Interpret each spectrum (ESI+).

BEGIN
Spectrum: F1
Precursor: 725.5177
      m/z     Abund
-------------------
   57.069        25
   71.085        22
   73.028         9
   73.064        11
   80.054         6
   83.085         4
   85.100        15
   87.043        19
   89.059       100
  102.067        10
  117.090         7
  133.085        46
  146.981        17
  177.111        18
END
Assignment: Candidate ion formulas, none certain: C41H73O10+ (88% of fragment height). The first would be C41H72O10 as [M+H]+. Assuming C41H73O10+: assigned ions: 117.090 C6H13O2+, 87.043 C4H7O2+, 85.100 C6H13+, 83.085 C6H11+, 73.064 C4H9O+, 73.028 C3H5O2+, 71.085 C5H11+, 57.069 C4H9+. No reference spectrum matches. It comes off at 15.0 min.

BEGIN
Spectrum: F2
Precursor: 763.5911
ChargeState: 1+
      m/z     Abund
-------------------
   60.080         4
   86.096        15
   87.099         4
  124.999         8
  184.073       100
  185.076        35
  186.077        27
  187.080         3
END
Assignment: Ion formula probably C41H84N2O8P+. Confidence 0.68. It comes off at 15.0 min.
Peak formulas, by exact mass: 60.080: C3H10N+ | 86.096: C5H12N+ | 124.999: C2H6O4P+ | 184.073: C5H15NO4P+

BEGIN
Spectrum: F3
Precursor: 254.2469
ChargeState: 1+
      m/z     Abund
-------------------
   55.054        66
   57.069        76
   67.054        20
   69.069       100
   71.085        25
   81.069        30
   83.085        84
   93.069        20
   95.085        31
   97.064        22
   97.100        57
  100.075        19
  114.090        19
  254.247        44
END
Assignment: Tentatively the lipid FA 16:1 amide (C16H31NO, [M+H]+). Confidence 0.66. It comes off at 15.0 min.
Peak formulas, by exact mass: 55.054: C4H7+ (loss of C12H25NO) | 57.069: C4H9+ (loss of C12H23NO) | 67.054: C5H7+ (loss of C11H25NO) | 69.069: C5H9+ (loss of C11H23NO) | 71.085: C5H11+ (loss of C11H21NO) | 81.069: C6H9+ (loss of C10H23NO) | 83.085: C6H11+ (loss of C10H21NO) | 93.069: C7H9+ (loss of C9H23NO) | 95.085: C7H11+ (loss of C9H21NO) | 97.064: C6H9O+ (loss of C10H23N) | 97.100: C7H13+ (loss of C9H19NO) | 100.075: C5H10NO+ (loss of C11H22) | 114.090: C6H12NO+ (loss of C10H20) | 254.247: precursor

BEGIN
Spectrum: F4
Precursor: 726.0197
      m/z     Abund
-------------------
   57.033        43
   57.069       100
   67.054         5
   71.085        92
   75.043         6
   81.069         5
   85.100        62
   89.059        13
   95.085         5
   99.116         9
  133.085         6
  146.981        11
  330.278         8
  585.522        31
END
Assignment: Small ions: 133.085 C6H13O3+, 99.116 C7H15+, 95.085 C7H11+, 89.059 C4H9O2+, 85.100 C6H13+, 81.069 C6H9+, 75.043 C3H7O2+, 71.085 C5H11+, 67.054 C5H7+, 57.069 C4H9+, 57.033 C3H5O+. No confident formula. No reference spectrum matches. It comes off at 15.0 min.

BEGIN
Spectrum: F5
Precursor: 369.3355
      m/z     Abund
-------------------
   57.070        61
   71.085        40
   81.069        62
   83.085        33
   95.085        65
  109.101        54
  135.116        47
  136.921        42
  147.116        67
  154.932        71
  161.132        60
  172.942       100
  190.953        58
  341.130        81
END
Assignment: Ion formula C23H45O3+; adduct and structure open. A better scan would help confirm this. Confidence 0.94. It comes off at 15.0 min.
Peak formulas, by exact mass: 57.070: C4H9+ | 71.085: C5H11+ | 81.069: C6H9+ | 83.085: C6H11+ | 95.085: C7H11+ | 109.101: C8H13+ | 135.116: C10H15+ | 147.116: C11H15+ | 161.132: C12H17+

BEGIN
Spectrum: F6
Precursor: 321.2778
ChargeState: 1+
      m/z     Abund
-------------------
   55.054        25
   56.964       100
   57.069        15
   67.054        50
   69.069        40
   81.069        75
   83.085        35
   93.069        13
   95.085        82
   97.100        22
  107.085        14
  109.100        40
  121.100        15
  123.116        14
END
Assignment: Ion formula C21H37O2+; adduct and structure open. Class: Fatty Acyls. Confidence 0.98. It comes off at 15.0 min.
Peak formulas, by exact mass: 55.054: C4H7+ | 57.069: C4H9+ | 67.054: C5H7+ | 69.069: C5H9+ | 81.069: C6H9+ | 83.085: C6H11+ | 93.069: C7H9+ | 95.085: C7H11+ | 97.100: C7H13+ | 107.085: C8H11+ | 109.100: C8H13+ | 121.100: C9H13+ | 123.116: C9H15+ (loss of C12H22O2)

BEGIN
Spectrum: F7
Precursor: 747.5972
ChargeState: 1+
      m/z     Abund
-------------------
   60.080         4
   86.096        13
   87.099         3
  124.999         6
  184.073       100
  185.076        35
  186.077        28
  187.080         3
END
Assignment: Small ions: 86.096 C5H12N+. Candidate ion formulas, none certain: C41H84N2O7P+ (86% of fragment height). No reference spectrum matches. It comes off at 15.0 min.

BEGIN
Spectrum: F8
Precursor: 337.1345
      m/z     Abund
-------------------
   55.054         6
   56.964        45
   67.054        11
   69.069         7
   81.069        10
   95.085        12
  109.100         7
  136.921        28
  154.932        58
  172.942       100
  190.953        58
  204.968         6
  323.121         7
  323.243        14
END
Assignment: Small ions: 109.100 C8H13+, 95.085 C7H11+, 81.069 C6H9+, 69.069 C5H9+, 67.054 C5H7+, 55.054 C4H7+. No confident formula. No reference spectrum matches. It comes off at 15.0 min.

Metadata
Sample origin: Homo sapiens
Instrument: Orbitrap Fusion Lumos
Preparation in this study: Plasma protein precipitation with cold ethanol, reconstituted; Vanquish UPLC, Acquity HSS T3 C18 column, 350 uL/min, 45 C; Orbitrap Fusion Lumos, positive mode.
Method: C18 HSS T3, positive mode
Material: plasma (NIST RM 8231 suite)
Group: suite 1 material C
Extract: cold ethanol protein precipitation
Title: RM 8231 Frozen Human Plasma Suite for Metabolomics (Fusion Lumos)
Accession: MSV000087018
